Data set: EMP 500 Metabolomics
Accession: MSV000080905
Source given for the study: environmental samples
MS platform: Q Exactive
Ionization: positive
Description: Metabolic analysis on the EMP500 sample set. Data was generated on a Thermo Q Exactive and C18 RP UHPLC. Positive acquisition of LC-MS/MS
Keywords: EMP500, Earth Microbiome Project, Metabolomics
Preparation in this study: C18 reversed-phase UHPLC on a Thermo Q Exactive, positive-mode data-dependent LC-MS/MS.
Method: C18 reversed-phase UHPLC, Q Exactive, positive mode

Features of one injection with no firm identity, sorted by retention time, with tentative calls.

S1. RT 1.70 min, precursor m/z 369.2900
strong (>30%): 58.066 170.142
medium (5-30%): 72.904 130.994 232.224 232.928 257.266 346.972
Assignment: Small ions: 58.066 C3H8N+. Tentative formulas, best first: C24H37N2O+ (score 0.33, explains 56%). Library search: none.

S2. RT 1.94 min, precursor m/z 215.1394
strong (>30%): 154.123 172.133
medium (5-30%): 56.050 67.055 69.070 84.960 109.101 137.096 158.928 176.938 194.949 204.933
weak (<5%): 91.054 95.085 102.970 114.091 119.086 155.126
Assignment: [M+H]+ of C10H18N2O3, probably Dethiobiotin, CC1NC(=O)NC1CCCCCC(=O)O.
Peaks:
172.133 C9H18NO2+
154.123 C9H16NO+
137.096 C9H13O+
109.101 C8H13+
69.070 C5H9+
67.055 C5H7+
56.050 C3H6N+
Possible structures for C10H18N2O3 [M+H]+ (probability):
Dethiobiotin, CC1NC(=O)NC1CCCCCC(=O)O 76%
not listed 24%

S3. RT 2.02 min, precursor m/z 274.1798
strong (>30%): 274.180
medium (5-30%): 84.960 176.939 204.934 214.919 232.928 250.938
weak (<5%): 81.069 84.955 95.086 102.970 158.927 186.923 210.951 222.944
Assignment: Tentative composition C17H24NO2+. This ion alone may not settle the call.

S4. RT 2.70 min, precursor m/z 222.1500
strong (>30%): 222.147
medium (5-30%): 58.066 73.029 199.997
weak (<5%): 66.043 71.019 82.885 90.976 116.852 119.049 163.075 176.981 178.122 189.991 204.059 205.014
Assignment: Small ions: 73.029 C3H5O2+, 58.066 C3H8N+. Formula: undetermined. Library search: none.

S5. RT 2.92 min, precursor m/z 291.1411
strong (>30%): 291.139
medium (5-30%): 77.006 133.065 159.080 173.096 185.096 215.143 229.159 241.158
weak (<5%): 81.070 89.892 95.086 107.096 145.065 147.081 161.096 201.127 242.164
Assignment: Tentative formulas, best first: C17H23O2S+ (score 0.56, explains 81%). Under C17H23O2S+: main product ions: 241.158 C17H21O+, 229.159 C16H21O+, 215.143 C15H19O+, 201.127 C14H17O+, 185.096 C13H13O+, 173.096 C12H13O+, 161.096 C11H13O+, 159.080 C11H11O+, 147.081 C10H11O+, 145.065 C10H9O+, 133.065 C9H9O+, 95.086 C7H11+, 81.070 C6H9+, 77.006 C2H5OS+. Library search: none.

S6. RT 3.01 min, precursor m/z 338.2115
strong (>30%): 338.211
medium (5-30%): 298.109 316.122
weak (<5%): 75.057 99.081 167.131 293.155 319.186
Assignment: Tentative composition C22H28NO2+. This scan alone may not settle the call.

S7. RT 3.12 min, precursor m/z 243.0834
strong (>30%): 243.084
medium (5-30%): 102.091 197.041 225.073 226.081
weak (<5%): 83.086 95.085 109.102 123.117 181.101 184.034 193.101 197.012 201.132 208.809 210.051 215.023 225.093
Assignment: Composition C13H16NaOS+; not identified further. This ion alone may not settle the call.

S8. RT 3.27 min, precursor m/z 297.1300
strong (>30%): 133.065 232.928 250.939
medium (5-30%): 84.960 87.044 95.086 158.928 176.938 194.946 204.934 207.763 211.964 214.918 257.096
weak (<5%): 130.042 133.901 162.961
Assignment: Small ions: 95.086 C7H11+, 87.044 C4H7O2+. Formula: undetermined. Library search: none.

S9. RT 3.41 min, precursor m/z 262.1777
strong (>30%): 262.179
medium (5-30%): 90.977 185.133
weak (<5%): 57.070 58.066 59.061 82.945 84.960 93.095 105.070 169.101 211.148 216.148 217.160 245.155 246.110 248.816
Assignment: Composition C14H25NNaO2+; not identified further. This ion alone may not settle the call.

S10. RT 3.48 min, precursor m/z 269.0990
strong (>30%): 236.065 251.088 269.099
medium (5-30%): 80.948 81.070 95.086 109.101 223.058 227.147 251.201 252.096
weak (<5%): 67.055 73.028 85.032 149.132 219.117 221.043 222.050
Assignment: Losses from the precursor: H2O to 251.088, C2H6O to 223.058. Tentative formulas, best first: C17H17OS+ (score 0.69, explains 76%); C11H18NaO6+ (score 0.12, explains 70%). Under C17H17OS+: fragment formulas: 251.088 C17H15S+, 223.058 C15H11S+, 221.043 C15H9S+, 219.117 C17H15+, 95.086 C7H11+, 81.070 C6H9+, 67.055 C5H7+. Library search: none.

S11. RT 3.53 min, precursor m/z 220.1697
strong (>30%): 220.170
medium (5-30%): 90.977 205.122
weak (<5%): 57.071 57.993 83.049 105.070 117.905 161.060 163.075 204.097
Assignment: Composition C14H22NO+; not identified further. This scan alone may not settle the call.

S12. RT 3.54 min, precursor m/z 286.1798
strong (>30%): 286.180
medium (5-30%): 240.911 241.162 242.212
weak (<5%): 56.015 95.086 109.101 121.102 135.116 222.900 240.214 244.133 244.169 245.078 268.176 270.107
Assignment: Tentative composition C18H24NO2+. This scan alone may not settle the call.

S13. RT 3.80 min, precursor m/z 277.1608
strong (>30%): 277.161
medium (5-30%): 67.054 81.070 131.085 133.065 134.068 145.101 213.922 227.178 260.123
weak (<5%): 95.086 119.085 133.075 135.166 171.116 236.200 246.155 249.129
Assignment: Tentative composition C15H26NaOS+. This ion alone may not settle the call.

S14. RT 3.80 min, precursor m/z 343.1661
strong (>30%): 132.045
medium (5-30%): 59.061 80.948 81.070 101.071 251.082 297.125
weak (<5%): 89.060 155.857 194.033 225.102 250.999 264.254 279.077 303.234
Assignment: [M+H]+ of C19H22N2O4; a weak lead is CCOC(=O)Nc1ccccc1Cc1ccccc1NC(=O)OCC or something close to it. Likely class: Benzene and substituted derivatives.
Peaks:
297.125 C17H17N2O3+
225.102 C14H13N2O+
132.045 C8H6NO+
101.071 C4H9N2O+
81.070 C6H9+
59.061 C2H7N2+
Possible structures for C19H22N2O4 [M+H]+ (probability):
CCOC(=O)Nc1ccccc1Cc1ccccc1NC(=O)OCC 32%
CCOC(=O)Nc1ccc(Cc2ccc(NC(=O)OCC)cc2)cc1 26%
CCOC(=O)Nc1ccc(Cc2ccccc2NC(=O)OCC)cc1 6%
not listed 36%

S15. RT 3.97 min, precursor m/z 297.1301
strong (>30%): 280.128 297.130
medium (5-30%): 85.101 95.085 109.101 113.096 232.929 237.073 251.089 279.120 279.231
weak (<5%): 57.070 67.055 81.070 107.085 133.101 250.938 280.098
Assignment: Losses from the precursor: H2O to 279.120, C2H6O to 251.089. Tentative formulas, best first: C19H21OS+ (score 0.55, explains 79%); C13H22NaO6+ (score 0.22, explains 79%). Under C19H21OS+: fragments: 279.120 C19H19S+, 251.089 C17H15S+, 237.073 C16H13S+, 133.101 C10H13+, 113.096 C7H13O+, 109.101 C8H13+, 107.085 C8H11+, 95.085 C7H11+, 85.101 C6H13+, 81.070 C6H9+, 67.055 C5H7+, 57.070 C4H9+. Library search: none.

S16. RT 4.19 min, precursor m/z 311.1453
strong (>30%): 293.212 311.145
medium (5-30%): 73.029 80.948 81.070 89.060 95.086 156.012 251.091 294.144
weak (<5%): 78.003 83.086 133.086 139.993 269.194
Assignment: Small ions: 95.086 C7H11+, 89.060 C4H9O2+, 83.086 C6H11+, 81.070 C6H9+, 73.029 C3H5O2+. Formula: undetermined. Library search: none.

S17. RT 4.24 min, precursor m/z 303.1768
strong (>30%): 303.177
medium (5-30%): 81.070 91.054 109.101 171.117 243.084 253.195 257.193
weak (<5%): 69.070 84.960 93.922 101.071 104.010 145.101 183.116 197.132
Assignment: Small ions: 171.117 C13H15+, 145.101 C11H13+, 109.101 C8H13+, 101.071 C4H9N2O+, 91.054 C7H7+, 81.070 C6H9+, 69.070 C5H9+. Formula: undetermined. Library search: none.

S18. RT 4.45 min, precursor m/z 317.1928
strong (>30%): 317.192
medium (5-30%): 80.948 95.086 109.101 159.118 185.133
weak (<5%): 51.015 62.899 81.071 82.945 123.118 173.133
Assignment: Small ions: 173.133 C13H17+, 159.118 C12H15+, 109.101 C8H13+, 95.086 C7H11+, 81.071 C6H9+. Formula: undetermined. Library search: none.

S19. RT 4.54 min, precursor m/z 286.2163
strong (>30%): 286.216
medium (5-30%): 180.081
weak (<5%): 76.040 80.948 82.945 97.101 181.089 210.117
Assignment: Tentative composition C19H28NO+. This scan alone may not settle the call.

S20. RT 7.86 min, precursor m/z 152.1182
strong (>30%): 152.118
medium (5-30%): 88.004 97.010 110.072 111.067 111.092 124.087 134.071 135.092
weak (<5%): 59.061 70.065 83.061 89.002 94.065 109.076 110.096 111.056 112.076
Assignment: Tentative composition C8H14N3+.
Peaks:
152.118 C8H14N3+ (precursor)
135.092 C8H11N2+
124.087 C6H10N3+
111.092 C6H11N2+
110.096 C7H12N+
110.072 C5H8N3+
109.076 C6H9N2+
94.065 C6H8N+
83.061 C4H7N2+
70.065 C4H8N+
59.061 C2H7N2+

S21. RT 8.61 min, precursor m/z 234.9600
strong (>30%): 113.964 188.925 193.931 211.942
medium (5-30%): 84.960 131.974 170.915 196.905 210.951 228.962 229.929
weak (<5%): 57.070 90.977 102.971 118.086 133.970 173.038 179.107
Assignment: Reads as inorganic or metal-containing ion.
